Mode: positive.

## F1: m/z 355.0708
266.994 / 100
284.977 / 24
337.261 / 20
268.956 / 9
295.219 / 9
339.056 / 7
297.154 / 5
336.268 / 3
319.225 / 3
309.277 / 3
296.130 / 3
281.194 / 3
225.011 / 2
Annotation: Likely siloxane background ion. A better scan would help confirm this. RT 13.6 min.

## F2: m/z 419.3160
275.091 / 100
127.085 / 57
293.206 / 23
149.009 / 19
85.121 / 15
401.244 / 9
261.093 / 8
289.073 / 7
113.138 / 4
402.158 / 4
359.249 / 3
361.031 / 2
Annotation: Best ion formula, uncertain: C26H43O4+. A better scan would help confirm this. Some main peaks are unassigned, so the spectrum may be mixed. RT 13.7 min.

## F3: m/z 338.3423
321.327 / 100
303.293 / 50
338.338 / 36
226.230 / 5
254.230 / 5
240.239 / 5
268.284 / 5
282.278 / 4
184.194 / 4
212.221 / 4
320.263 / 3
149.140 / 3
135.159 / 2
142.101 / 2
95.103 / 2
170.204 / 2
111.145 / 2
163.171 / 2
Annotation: Best ion formula, uncertain: C22H44NO+. A better scan would help confirm this. Some main peaks are unassigned, so the spectrum may be mixed. RT 13.8 min.

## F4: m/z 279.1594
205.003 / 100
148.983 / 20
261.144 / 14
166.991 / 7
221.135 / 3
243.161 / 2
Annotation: The ion is C16H23O4+. A better scan would help confirm this. Some main peaks are unassigned, so the spectrum may be mixed. RT 13.8 min.

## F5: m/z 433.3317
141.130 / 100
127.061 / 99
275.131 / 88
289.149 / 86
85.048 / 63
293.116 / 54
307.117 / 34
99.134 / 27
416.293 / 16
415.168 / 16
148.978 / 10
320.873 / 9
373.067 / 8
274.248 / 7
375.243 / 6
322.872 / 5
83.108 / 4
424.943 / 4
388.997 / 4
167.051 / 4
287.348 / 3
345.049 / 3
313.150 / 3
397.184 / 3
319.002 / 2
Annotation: Best ion formula, uncertain: C27H45O4+. A better scan would help confirm this. Some main peaks are unassigned, so the spectrum may be mixed. RT 13.8 min.

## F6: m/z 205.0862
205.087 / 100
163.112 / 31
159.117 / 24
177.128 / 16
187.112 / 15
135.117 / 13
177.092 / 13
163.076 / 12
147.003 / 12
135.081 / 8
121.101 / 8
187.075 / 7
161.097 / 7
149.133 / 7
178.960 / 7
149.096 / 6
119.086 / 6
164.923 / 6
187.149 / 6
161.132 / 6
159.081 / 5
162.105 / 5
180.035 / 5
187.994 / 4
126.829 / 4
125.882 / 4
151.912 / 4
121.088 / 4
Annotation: The ion is C12H13O3+. A better scan would help confirm this. RT 13.9 min.

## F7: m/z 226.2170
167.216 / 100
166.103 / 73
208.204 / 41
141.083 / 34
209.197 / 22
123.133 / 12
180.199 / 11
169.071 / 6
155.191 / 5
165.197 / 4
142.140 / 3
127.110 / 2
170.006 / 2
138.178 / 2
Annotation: Best ion formula, uncertain: C14H28NO+. A better scan would help confirm this. Some main peaks are unassigned, so the spectrum may be mixed. RT 14.0 min.

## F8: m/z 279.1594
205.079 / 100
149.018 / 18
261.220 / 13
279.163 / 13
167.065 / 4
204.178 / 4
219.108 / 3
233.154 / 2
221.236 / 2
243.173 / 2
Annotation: The ion is C16H23O4+. A better scan would help confirm this. Some main peaks are unassigned, so the spectrum may be mixed. RT 14.2 min.

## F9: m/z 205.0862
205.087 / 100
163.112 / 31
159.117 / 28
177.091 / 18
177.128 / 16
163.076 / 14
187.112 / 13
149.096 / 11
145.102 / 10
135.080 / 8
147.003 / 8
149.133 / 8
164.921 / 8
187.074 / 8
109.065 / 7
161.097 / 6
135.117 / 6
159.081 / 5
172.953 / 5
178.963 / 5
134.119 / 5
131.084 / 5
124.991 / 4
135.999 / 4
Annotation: The ion is C12H13O3+. A better scan would help confirm this. RT 14.2 min.

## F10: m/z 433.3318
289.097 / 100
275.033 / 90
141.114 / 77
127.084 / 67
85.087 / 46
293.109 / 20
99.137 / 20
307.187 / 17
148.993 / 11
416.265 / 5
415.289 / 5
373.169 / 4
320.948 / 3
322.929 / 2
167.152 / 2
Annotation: Best ion formula, uncertain: C27H45O4+. A better scan would help confirm this. Some main peaks are unassigned, so the spectrum may be mixed. RT 14.4 min.

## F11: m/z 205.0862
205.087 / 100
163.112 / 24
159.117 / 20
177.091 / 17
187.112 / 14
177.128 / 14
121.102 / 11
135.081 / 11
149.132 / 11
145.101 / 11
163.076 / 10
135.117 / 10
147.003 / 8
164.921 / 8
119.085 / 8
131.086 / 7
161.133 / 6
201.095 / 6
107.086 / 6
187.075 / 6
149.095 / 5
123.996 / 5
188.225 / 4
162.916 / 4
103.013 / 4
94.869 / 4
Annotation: Best ion formula, uncertain: C12H13O3+. A better scan would help confirm this. RT 15.0 min.

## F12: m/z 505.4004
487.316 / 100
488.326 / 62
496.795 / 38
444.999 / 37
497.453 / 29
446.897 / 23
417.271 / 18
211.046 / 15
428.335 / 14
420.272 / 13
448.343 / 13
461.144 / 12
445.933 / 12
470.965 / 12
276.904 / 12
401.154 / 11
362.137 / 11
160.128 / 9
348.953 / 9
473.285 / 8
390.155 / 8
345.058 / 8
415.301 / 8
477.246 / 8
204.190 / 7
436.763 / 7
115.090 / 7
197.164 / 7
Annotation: Best ion formula, uncertain: C30H53N2O4+. A better scan would help confirm this. Some main peaks are unassigned, so the spectrum may be mixed. RT 15.2 min.

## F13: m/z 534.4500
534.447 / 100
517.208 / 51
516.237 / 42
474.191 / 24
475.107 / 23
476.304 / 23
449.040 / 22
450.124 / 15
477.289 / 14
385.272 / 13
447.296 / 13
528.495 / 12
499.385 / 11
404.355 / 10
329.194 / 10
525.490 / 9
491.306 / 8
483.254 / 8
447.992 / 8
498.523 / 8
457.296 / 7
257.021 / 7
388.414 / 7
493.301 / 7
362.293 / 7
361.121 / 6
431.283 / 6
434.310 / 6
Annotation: Best ion formula, uncertain: C33H60NO4+. A better scan would help confirm this. Some main peaks are unassigned, so the spectrum may be mixed. RT 15.2 min.

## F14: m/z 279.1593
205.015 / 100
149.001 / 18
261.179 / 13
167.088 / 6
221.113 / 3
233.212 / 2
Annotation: The ion is C16H23O4+. A better scan would help confirm this. Some main peaks are unassigned, so the spectrum may be mixed. RT 15.3 min.

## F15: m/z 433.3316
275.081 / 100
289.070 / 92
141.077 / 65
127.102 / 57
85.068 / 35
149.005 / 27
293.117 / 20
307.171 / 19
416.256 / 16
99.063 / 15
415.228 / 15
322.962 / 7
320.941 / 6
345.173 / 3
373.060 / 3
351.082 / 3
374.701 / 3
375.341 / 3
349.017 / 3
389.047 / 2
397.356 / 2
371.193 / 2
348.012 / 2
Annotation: Best ion formula, uncertain: C27H45O4+. A better scan would help confirm this. Some main peaks are unassigned, so the spectrum may be mixed. RT 15.3 min.

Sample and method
Instrument: LTQ Velos ETD
Run details: method: lipidomics LC-MS/MS positive mode; run type: blank
Title: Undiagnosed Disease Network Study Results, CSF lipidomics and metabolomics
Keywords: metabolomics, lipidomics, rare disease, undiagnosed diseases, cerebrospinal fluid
